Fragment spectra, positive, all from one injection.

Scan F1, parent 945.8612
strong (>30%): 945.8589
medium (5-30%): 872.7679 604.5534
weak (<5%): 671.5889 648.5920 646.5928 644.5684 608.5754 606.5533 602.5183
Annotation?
Best ion formula, uncertain: C59H113N2O6+. Another ion of the same compound would help confirm this. Eluted at 10.9 min.
Peaks:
- 945.8589 = C59H113N2O6+ precursor
- 872.7679 = C55H102NO6+
- 671.5889 = C43H77NO4+•
- 648.5920 = C41H78NO4+
- 646.5928 = C42H78O4+•
- 604.5534 = C35H74NO6+
- 602.5183 = C38H68NO4+

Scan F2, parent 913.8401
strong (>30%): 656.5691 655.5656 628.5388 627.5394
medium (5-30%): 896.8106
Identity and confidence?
Best ion formula, uncertain: C59H110NO5+. What was isolated is the M+1 isotope of that ion. Eluted at 11.1 min.

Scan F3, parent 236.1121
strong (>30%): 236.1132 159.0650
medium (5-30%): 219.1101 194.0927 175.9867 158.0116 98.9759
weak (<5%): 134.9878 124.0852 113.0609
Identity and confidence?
[M+NH4]+ of C9H14O6; probably triacetin, CC(=O)OCC(COC(C)=O)OC(C)=O or a near isomer. Eluted at 16.9 min.
Chance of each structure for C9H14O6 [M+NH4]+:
- triacetin, CC(=O)OCC(COC(C)=O)OC(C)=O, p=0.39
- something else, p=0.61
Peaks:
- 236.1132 = C9H18NO6+ precursor
- 159.0650 = C7H11O4+

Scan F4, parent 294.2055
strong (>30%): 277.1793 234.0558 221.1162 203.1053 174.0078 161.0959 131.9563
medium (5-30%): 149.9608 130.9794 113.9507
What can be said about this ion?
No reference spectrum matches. Ranked ion formulas (unconfirmed): C17H28NO3+ 0.62. Assuming C17H28NO3+: assigned ions: 277.1793 C17H25O3+, 221.1162 C13H17O3+, 161.0959 C11H13O+. Neutral losses: NH3 to 277.1793. Eluted at 17.3 min.

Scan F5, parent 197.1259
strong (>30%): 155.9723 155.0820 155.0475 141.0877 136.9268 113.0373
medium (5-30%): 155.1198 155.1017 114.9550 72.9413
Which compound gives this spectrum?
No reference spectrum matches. No formula scored well. Eluted at 17.9 min.

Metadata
Species: Homo sapiens
Run details: material: plasma
Dataset: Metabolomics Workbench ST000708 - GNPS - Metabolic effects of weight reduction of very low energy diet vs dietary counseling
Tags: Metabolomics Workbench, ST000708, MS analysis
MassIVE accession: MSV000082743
